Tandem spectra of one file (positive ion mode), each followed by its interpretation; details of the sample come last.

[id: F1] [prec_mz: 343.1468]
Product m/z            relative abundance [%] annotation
105.033                6                      C7H5O+
163.075                10                     C10H11O2+
164.079                4
268.102                10
269.107                49                     C19H13N2+ loss of C3H6O2
270.111                14
296.090                3
297.103                59                     C20H13N2O+ loss of C2H6O
298.109                10
343.143                100                    C22H19N2O2+ (precursor)
Interpretation: C22H19N2O2+; most likely C22H18N2O2 as [M+H]+. No structure assigned. Estimated probability 0.80. RT = 465 s

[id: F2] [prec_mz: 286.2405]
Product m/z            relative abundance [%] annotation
57.069                 7                      C4H9+
86.059                 7                      C4H8NO+
86.096                 85                     C5H12N+
87.101                 11
95.084                 14                     C7H11+
96.087                 12
107.087                7
132.101                100                    C6H14NO2+
133.104                10
137.127                7
Interpretation: [M+H]+ of C16H31NO3; a weak lead is 2-(decanoylamino)hexanoic acid, CCCCCCCCCC(=O)NC(CCCC)C(=O)O or something close to it. Class: Carboxylic acids and derivatives. Estimated probability 0.50. RT = 487 s.
Structure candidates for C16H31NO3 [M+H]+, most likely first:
- Leu-C10:0, CCCCCCCCCC(=O)NC(CC(C)C)C(=O)O: 0.30
- 2-(decanoylamino)hexanoic acid, CCCCCCCCCC(=O)NC(CCCC)C(=O)O: 0.04
- 2-(decanoylamino)-3-methylpentanoic acid, CCCCCCCCCC(=O)NC(C(=O)O)C(C)CC (in silico): 0.03
- something else: 0.63

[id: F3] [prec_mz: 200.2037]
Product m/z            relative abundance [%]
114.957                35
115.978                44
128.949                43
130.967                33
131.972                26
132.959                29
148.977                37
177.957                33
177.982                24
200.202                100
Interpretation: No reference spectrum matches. Formula: undetermined. RT = 543 s

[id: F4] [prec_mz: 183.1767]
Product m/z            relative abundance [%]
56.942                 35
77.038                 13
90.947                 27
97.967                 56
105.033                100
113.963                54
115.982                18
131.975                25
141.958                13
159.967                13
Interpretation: Ion formula probably C12H23O+. The call may need more than this one scan. Much of the strong signal is not assigned to this ion. RT = 564 s

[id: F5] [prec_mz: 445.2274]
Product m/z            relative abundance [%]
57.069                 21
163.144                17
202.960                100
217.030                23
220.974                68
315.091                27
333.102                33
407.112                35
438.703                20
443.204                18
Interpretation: Ion formula probably C20H38NaO7S+. RT = 473 s

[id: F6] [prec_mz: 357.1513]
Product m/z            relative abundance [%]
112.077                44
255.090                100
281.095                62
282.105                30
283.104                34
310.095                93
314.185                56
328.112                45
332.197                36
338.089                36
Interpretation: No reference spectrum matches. Formula: undetermined. RT = 454 s

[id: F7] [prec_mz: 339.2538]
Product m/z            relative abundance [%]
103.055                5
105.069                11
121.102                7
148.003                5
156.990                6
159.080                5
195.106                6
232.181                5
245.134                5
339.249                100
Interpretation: Composition C18H36NaO4+; not identified further. Another ion of the same compound would help confirm this. RT = 494 s

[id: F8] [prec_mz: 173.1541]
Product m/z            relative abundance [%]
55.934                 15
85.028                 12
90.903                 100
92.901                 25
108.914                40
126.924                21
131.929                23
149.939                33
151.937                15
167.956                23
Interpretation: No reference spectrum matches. Formula: undetermined. RT = 470 s

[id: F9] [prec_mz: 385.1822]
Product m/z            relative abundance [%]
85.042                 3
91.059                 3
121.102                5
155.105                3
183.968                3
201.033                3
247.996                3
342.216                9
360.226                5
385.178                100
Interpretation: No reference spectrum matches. Formula: undetermined. RT = 515 s

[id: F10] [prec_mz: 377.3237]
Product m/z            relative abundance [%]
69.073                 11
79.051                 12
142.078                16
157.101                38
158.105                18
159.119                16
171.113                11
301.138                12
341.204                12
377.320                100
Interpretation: Ion formula probably C28H41+. The call may need more than this one scan. RT = 557 s

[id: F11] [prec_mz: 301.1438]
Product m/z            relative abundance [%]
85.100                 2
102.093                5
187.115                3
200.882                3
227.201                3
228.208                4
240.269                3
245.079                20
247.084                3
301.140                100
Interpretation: [M+Na]+ of C16H22O4; a weak lead is Dibutyl phthalate, CCCCOC(=O)c1ccccc1C(=O)OCCCC or something close to it. RT = 537 s

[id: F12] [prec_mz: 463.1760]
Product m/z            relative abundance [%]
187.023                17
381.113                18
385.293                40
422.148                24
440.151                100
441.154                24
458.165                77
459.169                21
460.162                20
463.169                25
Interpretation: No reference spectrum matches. Formula: undetermined. RT = 480 s

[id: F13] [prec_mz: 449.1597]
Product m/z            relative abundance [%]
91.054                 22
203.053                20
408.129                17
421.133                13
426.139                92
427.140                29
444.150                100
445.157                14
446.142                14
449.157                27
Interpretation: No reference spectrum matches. Formula: undetermined. By mass alone: 91.054 C7H7+. RT = 450 s

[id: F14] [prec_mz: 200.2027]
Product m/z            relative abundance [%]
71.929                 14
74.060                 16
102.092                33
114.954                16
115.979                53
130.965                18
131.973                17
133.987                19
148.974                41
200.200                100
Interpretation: Ion formula probably C12H26NO+. Much of the strong signal is not assigned to this ion. RT = 544 s

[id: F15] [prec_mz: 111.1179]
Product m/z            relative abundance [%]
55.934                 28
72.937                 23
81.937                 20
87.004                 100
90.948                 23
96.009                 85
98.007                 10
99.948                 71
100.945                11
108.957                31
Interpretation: Ion formula probably C8H15+. The call may need more than this one scan. Much of the strong signal is not assigned to this ion. RT = 425 s

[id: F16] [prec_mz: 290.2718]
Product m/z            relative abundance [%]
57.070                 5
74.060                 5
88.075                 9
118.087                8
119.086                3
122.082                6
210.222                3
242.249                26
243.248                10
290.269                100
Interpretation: Ion formula probably C16H36NO3+. RT = 430 s

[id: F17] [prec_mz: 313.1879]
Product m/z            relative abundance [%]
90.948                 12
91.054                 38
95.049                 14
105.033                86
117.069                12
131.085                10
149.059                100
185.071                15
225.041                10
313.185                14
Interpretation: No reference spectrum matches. Candidate ion formulas, none certain: C13H29O8+ 0.26. By mass alone: 131.085 C10H11+, 117.069 C9H9+, 91.054 C7H7+. RT = 454 s

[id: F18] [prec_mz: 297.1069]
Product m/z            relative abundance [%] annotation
149.024                11
151.110                11
240.079                11                     C18H10N+ loss of C2H3NO
241.088                48                     C18H11N+•
242.089                9
266.085                12                     C19H10N2+•
267.093                14                     C19H11N2+ loss of CH2O
268.101                100
269.107                94                     C19H13N2+ loss of CO
270.110                20
Interpretation: C20H13N2O+; most likely C20H12N2O as [M+H]+. No structure assigned. Estimated probability 0.83. RT = 550 s.
Structure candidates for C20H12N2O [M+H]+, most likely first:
- 14H-quinolino[3,2-c]acridin-5-one, O=c1c2ccccc2[nH]c2c1ccc1cc3ccccc3nc12: 0.11
- 14H-phenanthro[10,9-b]quinoxalin-1-one, O=c1cccc2c3ccccc3c3nc4ccccc4[nH]c3c12: 0.09
- O=Cc1cccc2cn3ccc4c5ccccc5nc-4c3cc12 (in silico): 0.04
- something else: 0.76

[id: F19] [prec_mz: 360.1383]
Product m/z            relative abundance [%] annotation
140.051                19
142.055                9
163.076                17                     C10H11O2+
167.060                100                    C11H7N2+
168.060                16
185.071                50                     C11H9N2O+
186.073                8
213.065                26                     C12H9N2O2+
314.127                98                     C20H16N3O+ loss of CH2O2
315.130                32
Interpretation: Tentatively O=C(NC(Cc1ccccc1)C(=O)O)c1nccc2c1[nH]c1ccccc12 (C21H17N3O3, [M+H]+). Estimated probability 0.69. RT = 439 s.
Structure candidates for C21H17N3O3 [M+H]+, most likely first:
- O=C(NC(Cc1ccccc1)C(=O)O)c1nccc2c1[nH]c1ccccc12: 0.69
- O=C(NC(Cc1ccccc1)C(=O)O)c1cc2c(cn1)[nH]c1ccccc12: 0.06
- something else: 0.25

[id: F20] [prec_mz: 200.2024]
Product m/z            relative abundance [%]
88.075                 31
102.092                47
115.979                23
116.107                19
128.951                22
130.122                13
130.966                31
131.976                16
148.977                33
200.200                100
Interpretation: C12H26NO+; most likely C12H25NO as [M+H]+. No structure assigned. RT = 547 s

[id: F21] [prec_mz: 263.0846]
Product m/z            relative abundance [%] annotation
105.070                13
109.101                10
140.049                58                     C10H6N+
141.053                11
167.060                100                    C11H7N2+ loss of C5H4O2
181.078                10
185.071                59
189.162                11
213.063                17
263.082                22                     C16H11N2O2+ (precursor)
Interpretation: Tentatively furan-2-yl(9H-pyrido[3,4-b]indol-1-yl)methanone, O=C(c1ccco1)c1nccc2c1[nH]c1ccccc12 (C16H10N2O2, [M+H]+). This scan alone may not settle the call. Estimated probability 0.52. RT = 475 s.
Structure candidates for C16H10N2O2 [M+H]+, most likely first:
- furan-2-yl(9H-pyrido[3,4-b]indol-1-yl)methanone, O=C(c1ccco1)c1nccc2c1[nH]c1ccccc12: 0.52
- furan-2-yl(pyrrolo[1,2-a]quinoxalin-4-yl)methanone, O=C(c1ccco1)c1nc2ccccc2n2cccc12: 0.03
- something else: 0.45

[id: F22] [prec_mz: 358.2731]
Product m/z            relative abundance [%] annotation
57.069                 12                     C4H9+
70.065                 17                     C4H8N+
81.070                 11                     C6H9+
95.085                 7                      C7H11+
113.070                28                     C5H9N2O+
114.053                11
159.076                100                    C6H11N2O3+
163.073                8
183.176                21
341.246                17
Interpretation: [M+H]+ of C18H35N3O4; a weak lead is Citrulline-C12:0, CCCCCCCCCCCC(=O)NC(CCCNC(N)=O)C(=O)O or something close to it. This structure is predicted, not taken from a compound database. Class: Carboxylic acids and derivatives. Estimated probability 0.86. RT = 424 s.
Structure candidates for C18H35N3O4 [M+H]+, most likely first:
- Citrulline-C12:0, CCCCCCCCCCCC(=O)NC(CCCNC(N)=O)C(=O)O (in silico): 0.86
- something else: 0.14

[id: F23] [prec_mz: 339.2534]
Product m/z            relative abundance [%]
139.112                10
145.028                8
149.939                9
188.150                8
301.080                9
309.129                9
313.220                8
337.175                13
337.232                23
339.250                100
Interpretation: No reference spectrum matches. Formula: undetermined. By mass alone: 139.112 C9H15O+. RT = 490 s

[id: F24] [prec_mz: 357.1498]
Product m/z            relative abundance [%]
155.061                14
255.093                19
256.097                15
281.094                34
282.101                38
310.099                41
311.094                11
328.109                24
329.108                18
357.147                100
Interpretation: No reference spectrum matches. Formula: undetermined. RT = 457 s

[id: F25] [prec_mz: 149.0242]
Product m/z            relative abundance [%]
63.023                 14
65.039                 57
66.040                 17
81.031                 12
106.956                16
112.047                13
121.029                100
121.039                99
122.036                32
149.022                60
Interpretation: Composition C8H5O3+; not identified further. RT = 535 s

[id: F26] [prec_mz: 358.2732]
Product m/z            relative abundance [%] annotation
57.070                 7                      C4H9+
70.064                 8
95.085                 7                      C7H11+
113.070                33                     C5H9N2O+
114.056                5
159.076                100                    C6H11N2O3+
160.082                6
183.174                23                     C12H23O+
297.257                6
341.242                21                     C18H33N2O4+ loss of NH3
Interpretation: [M+H]+ of C18H35N3O4; a weak lead is Citrulline-C12:0, CCCCCCCCCCCC(=O)NC(CCCNC(N)=O)C(=O)O or something close to it. This structure is predicted, not taken from a compound database. Class: Carboxylic acids and derivatives. Estimated probability 0.88. RT = 422 s.
Structure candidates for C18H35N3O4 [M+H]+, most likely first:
- Citrulline-C12:0, CCCCCCCCCCCC(=O)NC(CCCNC(N)=O)C(=O)O (in silico): 0.88
- something else: 0.12

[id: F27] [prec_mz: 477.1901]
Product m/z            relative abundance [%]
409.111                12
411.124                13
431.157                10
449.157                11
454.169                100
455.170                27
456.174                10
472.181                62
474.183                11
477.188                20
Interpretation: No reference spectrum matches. Formula: undetermined. RT = 512 s

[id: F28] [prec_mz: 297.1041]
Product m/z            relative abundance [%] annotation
149.023                9
167.072                2
241.089                25                     C18H11N+•
242.099                5
266.084                3
267.092                8                      C19H11N2+ loss of CH2O
268.099                49                     C19H12N2+•
269.107                35                     C19H13N2+ loss of CO
270.111                9
297.102                100                    C20H13N2O+ (precursor)
Interpretation: Ion formula probably C20H13N2O+. Estimated probability 0.70. RT = 540 s

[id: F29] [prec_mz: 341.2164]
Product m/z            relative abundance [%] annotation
57.069                 16                     C4H9+
71.084                 15
85.101                 17                     C6H13+
91.054                 100                    C7H7+
105.033                53                     C7H5O+
139.080                12
159.010                16
163.078                40
278.247                12
341.215                30
Interpretation: Ion formula probably C22H29O3+. This scan alone may not settle the call. Estimated probability 0.85. RT = 516 s

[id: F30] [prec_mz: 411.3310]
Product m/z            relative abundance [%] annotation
69.069                 15                     C5H9+
145.100                26                     C11H13+
158.073                17                     C11H10O+•
173.096                100                    C12H13O+
174.099                22
175.111                24                     C12H15O+
191.106                73                     C12H15O2+
371.164                30
393.313                49                     C28H41O+ loss of H2O
394.319                19
Interpretation: C28H43O2+; most likely C28H42O2 as [M+H]+. No structure assigned. Class: Steroids and steroid derivatives. Estimated probability 0.89. RT = 477 s.
Structure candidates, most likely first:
- C=C(CCC(C)C1CCC2C3=C(CCC21C)C1(C)CCC(O)CC1=CC3=O)C(C)C as [M+H]+ (in silico): 0.18
- Ergosterol peroxide, CC(C)C(C)C=CC(C)C1CCC2C1(C)CCC1C23C=CC2(CC(O)CCC12C)OO3 as [M+H-H2O]+: 0.13
- something else: 0.69

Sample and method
Acquired on: Xevo G2 Q-Tof
Treatment: alanine
Run type: medium control
Dataset: Stachybotrys at
Accession: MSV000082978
